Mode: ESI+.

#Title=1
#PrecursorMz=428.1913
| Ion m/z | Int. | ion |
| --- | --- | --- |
| 201.091 | 210 | C13H13O2+ |
| 215.107 | 240 | C14H15O2+ |
| 243.101 | 227 |  |
| 255.102 | 221 |  |
| 259.097 | 272 |  |
| 269.118 | 303 | C17H17O3+ |
| 273.112 | 303 |  |
| 283.097 | 221 | C17H15O4+ |
| 287.092 | 356 |  |
| 287.128 | 293 | C17H19O4+ |
| 297.112 | 233 | C18H17O4+ |
| 301.107 | 347 | C17H17O5+ |
| 301.143 | 257 | C18H21O4+ |
| 315.086 | 231 | C17H15O6+ |
| 315.123 | 232 | C18H19O5+ |
| 319.118 | 343 | C17H19O6+ |
| 329.101 | 259 | C18H17O6+ loss of C2H13NO3 |
| 329.139 | 405 | C19H21O5+ loss of CH9NO4 |
| 333.097 | 445 | C17H17O7+ loss of C3H13NO2 |
| 333.134 | 289 | C18H21O6+ loss of C2H9NO3 |
| 347.112 | 658 | C18H19O7+ loss of C2H11NO2 |
| 347.150 | 513 | C19H23O6+ loss of CH7NO3 |
| 350.125 | 208 |  |
| 351.104 | 207 |  |
| 357.133 | 358 | C20H21O6+ loss of H9NO3 |
| 361.089 | 295 |  |
| 361.132 | 239 |  |
| 365.124 | 644 | C18H21O8+ loss of C2H9NO |
| 375.106 | 438 |  |
| 375.145 | 646 | C20H23O7+ loss of 2 H2O + NH3 |
| 379.099 | 275 |  |
| 393.117 | 999 |  |
| 393.156 | 659 |  |
| 410.140 | 299 |  |
| 411.121 | 647 |  |
| 411.170 | 258 |  |
Likely formula C20H26O9 ([M+NH4]+, ion C20H30NO9+). Observed at 250 s.

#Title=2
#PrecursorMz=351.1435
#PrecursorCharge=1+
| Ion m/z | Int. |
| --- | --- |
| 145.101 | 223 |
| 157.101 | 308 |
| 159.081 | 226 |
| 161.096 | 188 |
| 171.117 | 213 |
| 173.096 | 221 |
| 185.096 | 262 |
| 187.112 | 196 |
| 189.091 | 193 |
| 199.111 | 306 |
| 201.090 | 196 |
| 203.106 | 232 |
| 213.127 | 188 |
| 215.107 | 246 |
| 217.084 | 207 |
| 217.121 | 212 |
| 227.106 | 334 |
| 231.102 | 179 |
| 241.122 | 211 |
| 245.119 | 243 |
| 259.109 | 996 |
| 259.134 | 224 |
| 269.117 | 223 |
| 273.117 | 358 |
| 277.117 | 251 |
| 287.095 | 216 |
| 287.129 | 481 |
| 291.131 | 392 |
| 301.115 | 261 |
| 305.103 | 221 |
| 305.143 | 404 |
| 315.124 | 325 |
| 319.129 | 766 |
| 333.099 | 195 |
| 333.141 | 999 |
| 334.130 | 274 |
The ion is C18H23O7+. This scan alone may not settle the call. Observed at 251 s.

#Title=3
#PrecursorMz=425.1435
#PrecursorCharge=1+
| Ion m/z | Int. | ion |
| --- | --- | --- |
| 173.096 | 191 | C12H13O+ |
| 185.096 | 227 | C13H13O+ |
| 199.111 | 194 | C14H15O+ |
| 211.112 | 182 | C15H15O+ |
| 213.091 | 251 | C14H13O2+ |
| 225.092 | 180 |  |
| 227.106 | 279 | C15H15O2+ |
| 229.122 | 190 | C15H17O2+ |
| 241.086 | 223 | C15H13O3+ |
| 241.122 | 226 | C16H17O2+ |
| 243.100 | 180 |  |
| 255.101 | 272 | C16H15O3+ |
| 257.117 | 205 | C16H17O3+ |
| 259.096 | 208 | C15H15O4+ |
| 269.118 | 194 | C17H17O3+ |
| 273.113 | 237 | C16H17O4+ |
| 283.097 | 322 | C17H15O4+ |
| 285.112 | 195 | C17H17O4+ |
| 287.093 | 203 |  |
| 301.108 | 374 |  |
| 315.124 | 279 |  |
| 319.121 | 220 |  |
| 329.103 | 354 |  |
| 333.135 | 192 |  |
| 343.118 | 293 | C19H19O6+ loss of CH6O4 |
| 347.116 | 318 |  |
| 361.130 | 344 |  |
| 365.129 | 200 |  |
| 375.111 | 310 |  |
| 379.142 | 295 |  |
| 389.120 | 390 |  |
| 389.170 | 183 |  |
| 393.122 | 279 |  |
| 407.134 | 500 | C20H23O9+ loss of H2O |
| 407.183 | 184 |  |
| 425.145 | 999 | C20H25O10+ (precursor) |
Likely formula C20H24O10 ([M+H]+, ion C20H25O10+). Observed at 251 s.

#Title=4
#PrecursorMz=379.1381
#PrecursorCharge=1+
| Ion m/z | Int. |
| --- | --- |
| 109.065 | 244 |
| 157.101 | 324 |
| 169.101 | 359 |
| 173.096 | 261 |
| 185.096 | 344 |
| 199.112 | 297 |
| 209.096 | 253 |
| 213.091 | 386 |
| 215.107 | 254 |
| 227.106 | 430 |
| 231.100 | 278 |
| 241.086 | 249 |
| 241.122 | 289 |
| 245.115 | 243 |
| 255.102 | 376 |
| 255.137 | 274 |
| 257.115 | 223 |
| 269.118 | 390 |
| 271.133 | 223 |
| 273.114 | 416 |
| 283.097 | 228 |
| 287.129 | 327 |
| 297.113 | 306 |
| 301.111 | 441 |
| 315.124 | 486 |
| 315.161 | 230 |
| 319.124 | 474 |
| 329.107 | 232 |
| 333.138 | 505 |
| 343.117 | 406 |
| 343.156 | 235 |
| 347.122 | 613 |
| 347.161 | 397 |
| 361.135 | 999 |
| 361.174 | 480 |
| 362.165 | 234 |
Losses from the precursor: 2 H2O to 343.117. Small ions: 169.101 C13H13+, 157.101 C12H13+, 109.065 C7H9O+. Observed at 251 s.

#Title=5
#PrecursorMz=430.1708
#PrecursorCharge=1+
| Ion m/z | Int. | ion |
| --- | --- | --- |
| 201.091 | 200 | C13H13O2+ |
| 215.107 | 201 | C14H15O2+ |
| 229.086 | 213 | C14H13O3+ |
| 231.101 | 188 | C14H15O3+ |
| 243.102 | 275 |  |
| 245.118 | 224 | C15H17O3+ |
| 247.097 | 233 | C14H15O4+ |
| 261.112 | 266 | C15H17O4+ |
| 271.097 | 315 | C16H15O4+ |
| 273.113 | 239 | C16H17O4+ |
| 275.094 | 212 |  |
| 275.125 | 207 |  |
| 285.112 | 230 | C17H17O4+ |
| 287.128 | 192 | C17H19O4+ |
| 289.107 | 423 | C16H17O5+ |
| 299.092 | 194 | C17H15O5+ |
| 303.123 | 381 | C17H19O5+ |
| 307.118 | 208 | C16H19O6+ |
| 317.102 | 429 | C17H17O6+ |
| 321.097 | 233 | C16H17O7+ |
| 321.134 | 271 | C17H21O6+ |
| 331.118 | 447 | C18H19O6+ loss of CH9NO4 |
| 331.155 | 228 |  |
| 335.113 | 558 | C17H19O7+ loss of C2H9NO3 |
| 349.128 | 777 | C18H21O7+ loss of CH7NO3 |
| 353.123 | 239 | C17H21O8+ loss of C2H7NO2 |
| 359.111 | 285 |  |
| 359.147 | 207 |  |
| 363.107 | 321 | C18H19O8+ loss of CH9NO2 |
| 367.140 | 554 | C18H23O8+ loss of CH5NO2 |
| 377.123 | 713 | C19H21O8+ loss of 2 H2O + NH3 |
| 377.161 | 265 |  |
| 381.118 | 317 | C18H21O9+ loss of CH7NO |
| 395.132 | 999 |  |
| 395.171 | 190 |  |
| 413.142 | 415 |  |
Likely formula C19H24O10 ([M+NH4]+, ion C19H28NO10+). Observed at 253 s.

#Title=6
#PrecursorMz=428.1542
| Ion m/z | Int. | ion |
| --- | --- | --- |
| 195.065 | 361 | C10H11O4+ |
| 201.092 | 264 | C13H13O2+ |
| 215.106 | 283 | C14H15O2+ |
| 227.107 | 328 | C15H15O2+ |
| 239.053 | 261 |  |
| 241.122 | 267 | C16H17O2+ |
| 243.102 | 349 | C15H15O3+ |
| 245.117 | 302 | C15H17O3+ |
| 255.102 | 349 | C16H15O3+ |
| 259.096 | 340 | C15H15O4+ |
| 269.117 | 322 | C17H17O3+ |
| 273.112 | 335 | C16H17O4+ |
| 287.092 | 367 | C16H15O5+ |
| 287.128 | 334 | C17H19O4+ |
| 301.107 | 359 | C17H17O5+ |
| 301.144 | 260 | C18H21O4+ |
| 315.086 | 265 | C17H15O6+ |
| 315.123 | 417 | C18H19O5+ |
| 319.118 | 381 | C17H19O6+ |
| 329.102 | 266 | C18H17O6+ loss of CH9NO4 |
| 329.139 | 587 |  |
| 333.100 | 398 |  |
| 333.128 | 365 |  |
| 347.112 | 672 | C18H19O7+ loss of CH7NO3 |
| 347.150 | 651 |  |
| 357.134 | 365 |  |
| 365.123 | 649 | C18H21O8+ loss of CH5NO2 |
| 365.161 | 341 |  |
| 375.106 | 479 |  |
| 375.145 | 792 |  |
| 379.098 | 280 |  |
| 393.117 | 999 | C19H21O9+ loss of H2O + NH3 |
| 393.156 | 897 |  |
| 411.122 | 650 |  |
| 411.170 | 288 |  |
| 428.154 | 311 | C19H26NO10+ (precursor) |
Likely formula C19H22O10 ([M+NH4]+, ion C19H26NO10+). Observed at 254 s.

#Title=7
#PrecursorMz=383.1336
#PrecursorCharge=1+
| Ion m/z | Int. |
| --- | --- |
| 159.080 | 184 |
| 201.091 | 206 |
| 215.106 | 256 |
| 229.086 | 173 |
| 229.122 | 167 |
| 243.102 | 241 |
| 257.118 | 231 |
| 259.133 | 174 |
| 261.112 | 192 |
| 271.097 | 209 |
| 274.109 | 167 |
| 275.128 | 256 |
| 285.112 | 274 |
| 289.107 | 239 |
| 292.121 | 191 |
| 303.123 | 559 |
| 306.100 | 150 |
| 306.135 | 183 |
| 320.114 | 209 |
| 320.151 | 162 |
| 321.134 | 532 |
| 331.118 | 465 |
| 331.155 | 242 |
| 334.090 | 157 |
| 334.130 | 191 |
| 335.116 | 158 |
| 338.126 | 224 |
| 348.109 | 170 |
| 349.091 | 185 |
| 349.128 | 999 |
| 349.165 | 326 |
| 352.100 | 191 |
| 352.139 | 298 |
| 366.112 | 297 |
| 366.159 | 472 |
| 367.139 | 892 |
Ion formula probably C18H23O9+. Observed at 255 s.

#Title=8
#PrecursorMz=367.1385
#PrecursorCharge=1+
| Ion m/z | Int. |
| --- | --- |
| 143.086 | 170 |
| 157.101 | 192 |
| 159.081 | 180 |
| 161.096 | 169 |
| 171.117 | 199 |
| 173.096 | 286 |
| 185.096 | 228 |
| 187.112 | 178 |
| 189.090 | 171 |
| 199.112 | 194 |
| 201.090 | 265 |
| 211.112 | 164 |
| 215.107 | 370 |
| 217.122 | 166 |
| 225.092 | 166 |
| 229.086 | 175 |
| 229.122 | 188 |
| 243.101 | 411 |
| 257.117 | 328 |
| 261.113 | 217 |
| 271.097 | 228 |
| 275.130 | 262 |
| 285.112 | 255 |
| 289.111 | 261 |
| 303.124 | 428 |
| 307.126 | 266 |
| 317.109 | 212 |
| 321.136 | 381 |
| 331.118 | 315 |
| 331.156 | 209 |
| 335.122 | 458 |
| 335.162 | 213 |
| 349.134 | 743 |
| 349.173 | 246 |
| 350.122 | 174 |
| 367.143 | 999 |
Losses from the precursor: 2 H2O to 331.118. Small ions: 171.117 C13H15+, 157.101 C12H13+, 143.086 C11H11+. Observed at 255 s.

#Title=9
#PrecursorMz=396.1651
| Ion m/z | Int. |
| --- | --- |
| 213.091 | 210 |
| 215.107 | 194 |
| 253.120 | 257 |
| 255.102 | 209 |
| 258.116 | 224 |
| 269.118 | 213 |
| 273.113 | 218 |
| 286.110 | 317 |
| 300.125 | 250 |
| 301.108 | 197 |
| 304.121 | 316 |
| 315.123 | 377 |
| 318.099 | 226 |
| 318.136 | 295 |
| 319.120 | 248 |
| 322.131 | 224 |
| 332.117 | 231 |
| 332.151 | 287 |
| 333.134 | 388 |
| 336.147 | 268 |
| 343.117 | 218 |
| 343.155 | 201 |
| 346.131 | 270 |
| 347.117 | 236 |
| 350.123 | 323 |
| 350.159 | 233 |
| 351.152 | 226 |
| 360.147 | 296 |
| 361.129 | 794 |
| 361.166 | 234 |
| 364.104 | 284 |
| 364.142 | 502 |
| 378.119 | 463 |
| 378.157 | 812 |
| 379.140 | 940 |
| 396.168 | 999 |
The ion is C19H26NO8+. This scan alone may not settle the call. Observed at 257 s.

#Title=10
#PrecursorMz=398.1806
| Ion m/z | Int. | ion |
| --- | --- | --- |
| 173.096 | 243 | C12H13O+ |
| 201.091 | 247 | C13H13O2+ |
| 215.107 | 256 | C14H15O2+ |
| 229.122 | 277 | C15H17O2+ |
| 257.117 | 327 | C16H17O3+ |
| 271.098 | 257 |  |
| 271.131 | 246 |  |
| 274.110 | 278 |  |
| 275.127 | 280 | C16H19O4+ |
| 285.112 | 300 | C17H17O4+ |
| 289.107 | 242 | C16H17O5+ |
| 289.144 | 290 | C17H21O4+ |
| 299.128 | 385 | C18H19O4+ loss of CH9NO4 |
| 303.123 | 316 | C17H19O5+ loss of C2H9NO3 |
| 306.135 | 245 |  |
| 317.102 | 301 | C17H17O6+ loss of C2H11NO2 |
| 317.139 | 696 | C18H21O5+ loss of CH7NO3 |
| 320.115 | 408 |  |
| 327.123 | 238 | C19H19O5+ loss of H9NO3 |
| 334.132 | 328 |  |
| 335.113 | 486 | C17H19O7+ loss of C2H9NO |
| 335.151 | 474 |  |
| 338.124 | 242 | C16H20NO7+ loss of C3H8O |
| 345.133 | 722 | C19H21O6+ loss of 2 H2O + NH3 |
| 348.107 | 326 |  |
| 349.131 | 286 |  |
| 352.142 | 317 |  |
| 362.125 | 291 |  |
| 363.107 | 658 |  |
| 363.145 | 999 | C19H23O7+ loss of H2O + NH3 |
| 366.119 | 456 |  |
| 380.129 | 520 |  |
| 380.179 | 364 |  |
| 381.118 | 487 |  |
| 381.160 | 748 |  |
| 398.181 | 638 | C19H28NO8+ (precursor) |
The ion is C19H28NO8+. This scan alone may not settle the call. Observed at 257 s.

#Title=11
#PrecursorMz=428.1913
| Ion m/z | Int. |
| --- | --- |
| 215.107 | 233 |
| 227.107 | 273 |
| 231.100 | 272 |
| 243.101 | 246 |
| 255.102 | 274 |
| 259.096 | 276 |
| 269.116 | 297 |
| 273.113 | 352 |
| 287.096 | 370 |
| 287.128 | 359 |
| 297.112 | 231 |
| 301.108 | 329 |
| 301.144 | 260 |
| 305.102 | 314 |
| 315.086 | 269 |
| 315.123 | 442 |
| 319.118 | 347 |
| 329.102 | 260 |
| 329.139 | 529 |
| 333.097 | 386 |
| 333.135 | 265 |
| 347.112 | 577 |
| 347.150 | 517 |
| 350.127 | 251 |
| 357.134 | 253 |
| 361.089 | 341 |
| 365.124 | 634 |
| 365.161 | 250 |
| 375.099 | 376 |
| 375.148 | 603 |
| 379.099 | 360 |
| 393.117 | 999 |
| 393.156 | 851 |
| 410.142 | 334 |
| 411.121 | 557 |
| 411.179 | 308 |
Likely formula C20H26O9 ([M+NH4]+, ion C20H30NO9+). Observed at 257 s.

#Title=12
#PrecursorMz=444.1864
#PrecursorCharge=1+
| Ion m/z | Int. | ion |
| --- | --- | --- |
| 215.107 | 236 | C14H15O2+ |
| 227.108 | 239 | C15H15O2+ |
| 231.102 | 230 | C14H15O3+ |
| 243.101 | 293 | C15H15O3+ |
| 247.096 | 241 | C14H15O4+ |
| 257.117 | 324 |  |
| 271.097 | 318 |  |
| 275.094 | 229 |  |
| 275.128 | 280 | C16H19O4+ |
| 285.112 | 440 | C17H17O4+ |
| 289.107 | 323 |  |
| 303.122 | 440 | C17H19O5+ |
| 313.107 | 351 | C18H17O5+ |
| 317.102 | 262 | C17H17O6+ |
| 317.139 | 315 | C18H21O5+ |
| 327.123 | 258 | C19H19O5+ |
| 331.118 | 588 | C18H19O6+ |
| 335.113 | 330 | C17H19O7+ |
| 345.133 | 538 | C19H21O6+ loss of CH9NO4 |
| 349.092 | 305 | C17H17O8+ loss of C3H13NO2 |
| 349.128 | 447 | C18H21O7+ loss of C2H9NO3 |
| 359.112 | 328 | C19H19O7+ loss of CH11NO3 |
| 363.107 | 497 | C18H19O8+ loss of C2H11NO2 |
| 363.145 | 723 | C19H23O7+ loss of CH7NO3 |
| 373.127 | 300 | C20H21O7+ loss of H9NO3 |
| 377.125 | 459 |  |
| 381.112 | 439 |  |
| 381.161 | 309 |  |
| 391.099 | 241 |  |
| 391.140 | 821 | C20H23O8+ loss of 2 H2O + NH3 |
| 395.097 | 230 |  |
| 395.141 | 277 |  |
| 409.111 | 534 |  |
| 409.155 | 999 |  |
| 427.120 | 296 |  |
| 427.169 | 368 |  |
Likely formula C20H26O10 ([M+NH4]+, ion C20H30NO10+). Observed at 259 s.

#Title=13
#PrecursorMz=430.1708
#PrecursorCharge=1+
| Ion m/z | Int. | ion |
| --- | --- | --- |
| 201.092 | 199 | C13H13O2+ |
| 215.107 | 224 | C14H15O2+ |
| 217.086 | 189 | C13H13O3+ |
| 231.103 | 205 | C14H15O3+ |
| 243.101 | 282 |  |
| 245.117 | 205 | C15H17O3+ |
| 247.097 | 213 | C14H15O4+ |
| 257.118 | 185 |  |
| 261.111 | 218 | C15H17O4+ |
| 271.096 | 279 | C16H15O4+ |
| 273.113 | 191 | C16H17O4+ |
| 275.093 | 227 |  |
| 275.125 | 215 |  |
| 285.112 | 260 | C17H17O4+ |
| 289.107 | 460 | C16H17O5+ |
| 299.092 | 213 | C17H15O5+ |
| 303.122 | 364 | C17H19O5+ |
| 307.118 | 231 | C16H19O6+ |
| 317.102 | 479 | C17H17O6+ |
| 321.097 | 189 | C16H17O7+ |
| 321.133 | 231 | C17H21O6+ |
| 331.118 | 431 | C18H19O6+ loss of CH9NO4 |
| 331.155 | 199 |  |
| 335.112 | 449 | C17H19O7+ loss of C2H9NO3 |
| 345.097 | 216 | C18H17O7+ loss of CH11NO3 |
| 349.128 | 684 | C18H21O7+ loss of CH7NO3 |
| 353.123 | 268 | C17H21O8+ loss of C2H7NO2 |
| 359.111 | 203 |  |
| 363.108 | 382 | C18H19O8+ loss of CH9NO2 |
| 367.139 | 609 | C18H23O8+ loss of CH5NO2 |
| 377.123 | 724 | C19H21O8+ loss of 2 H2O + NH3 |
| 377.161 | 264 |  |
| 381.117 | 358 | C18H21O9+ loss of CH7NO |
| 395.131 | 999 |  |
| 395.172 | 210 |  |
| 413.143 | 467 | C19H25O10+ loss of NH3 |
Likely formula C19H24O10 ([M+NH4]+, ion C19H28NO10+). Observed at 260 s.

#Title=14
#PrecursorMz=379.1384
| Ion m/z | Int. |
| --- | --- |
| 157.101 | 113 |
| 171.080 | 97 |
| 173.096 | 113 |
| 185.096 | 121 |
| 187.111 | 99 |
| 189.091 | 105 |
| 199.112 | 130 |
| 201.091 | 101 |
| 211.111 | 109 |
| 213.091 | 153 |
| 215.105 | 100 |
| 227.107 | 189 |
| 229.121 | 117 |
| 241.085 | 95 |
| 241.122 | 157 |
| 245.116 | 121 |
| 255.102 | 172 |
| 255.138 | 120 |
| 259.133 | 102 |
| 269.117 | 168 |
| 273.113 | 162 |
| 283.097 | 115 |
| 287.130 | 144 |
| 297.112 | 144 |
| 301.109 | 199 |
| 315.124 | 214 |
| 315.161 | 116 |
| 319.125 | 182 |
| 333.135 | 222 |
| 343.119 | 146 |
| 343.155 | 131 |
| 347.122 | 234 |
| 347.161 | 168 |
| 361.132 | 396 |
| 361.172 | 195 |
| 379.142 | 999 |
Losses from the precursor: 2 H2O to 343.119. Small ions: 157.101 C12H13+. Observed at 261 s.

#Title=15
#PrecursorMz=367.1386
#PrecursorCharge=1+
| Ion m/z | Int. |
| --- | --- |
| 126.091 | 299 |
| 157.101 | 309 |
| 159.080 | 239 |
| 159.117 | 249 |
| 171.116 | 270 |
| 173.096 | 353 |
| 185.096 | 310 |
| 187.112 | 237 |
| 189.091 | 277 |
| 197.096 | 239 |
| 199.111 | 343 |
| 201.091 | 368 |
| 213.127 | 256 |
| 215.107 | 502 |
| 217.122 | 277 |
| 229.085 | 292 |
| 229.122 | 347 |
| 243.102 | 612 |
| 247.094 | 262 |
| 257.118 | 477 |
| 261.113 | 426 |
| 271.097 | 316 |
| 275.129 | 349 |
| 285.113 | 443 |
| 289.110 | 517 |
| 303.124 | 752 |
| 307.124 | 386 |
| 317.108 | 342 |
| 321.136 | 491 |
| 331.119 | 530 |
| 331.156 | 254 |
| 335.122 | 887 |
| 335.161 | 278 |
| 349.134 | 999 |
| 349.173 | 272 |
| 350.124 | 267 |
Losses from the precursor: 2 H2O to 331.119, CH2O2 + H2O to 303.124. Small ions: 171.116 C13H15+, 159.117 C12H15+, 157.101 C12H13+, 126.091 C7H12NO+. Observed at 261 s.

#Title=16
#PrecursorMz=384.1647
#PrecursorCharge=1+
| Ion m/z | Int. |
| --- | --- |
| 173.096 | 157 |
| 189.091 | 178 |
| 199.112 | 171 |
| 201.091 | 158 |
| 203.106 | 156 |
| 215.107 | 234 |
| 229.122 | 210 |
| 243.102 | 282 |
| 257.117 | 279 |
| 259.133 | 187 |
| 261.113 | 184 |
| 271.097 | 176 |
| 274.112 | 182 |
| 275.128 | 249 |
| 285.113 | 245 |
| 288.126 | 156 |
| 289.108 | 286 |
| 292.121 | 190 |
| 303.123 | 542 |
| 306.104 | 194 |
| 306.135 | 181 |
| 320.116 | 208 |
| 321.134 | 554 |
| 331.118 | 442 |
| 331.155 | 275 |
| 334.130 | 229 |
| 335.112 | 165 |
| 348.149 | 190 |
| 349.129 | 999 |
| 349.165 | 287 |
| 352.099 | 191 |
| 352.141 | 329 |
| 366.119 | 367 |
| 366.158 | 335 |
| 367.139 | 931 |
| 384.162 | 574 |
Losses from the precursor: NH3 to 367.139, H2O + NH3 to 349.129. Ranked ion formulas (unconfirmed): C18H26NO8+, score 0.87. If C18H26NO8+: main product ions: 367.139 C18H23O8+, 349.129 C18H21O7+, 335.112 C17H19O7+, 331.118 C18H19O6+, 321.134 C17H21O6+, 303.123 C17H19O5+, 289.108 C16H17O5+, 285.113 C17H17O4+, 275.128 C16H19O4+, 271.097 C16H15O4+, 259.133 C16H19O3+, 257.117 C16H17O3+, 243.102 C15H15O3+, 229.122 C15H17O2+, 215.107 C14H15O2+, 203.106 C13H15O2+, 201.091 C13H13O2+, 199.112 C14H15O+, 189.091 C12H13O2+, 173.096 C12H13O+. Observed at 262 s.

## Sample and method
Source given for the study: environmental samples
Mass spectrometer: Q Exactive
Study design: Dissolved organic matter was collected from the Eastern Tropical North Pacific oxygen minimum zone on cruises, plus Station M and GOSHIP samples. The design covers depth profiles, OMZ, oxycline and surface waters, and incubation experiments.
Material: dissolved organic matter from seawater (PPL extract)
Extract: solid phase extraction (PPL), methanol
Method: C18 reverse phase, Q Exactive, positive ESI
Dataset: Lab ETNP 2017 and 2018
Keywords: DOM, marine metabolomes
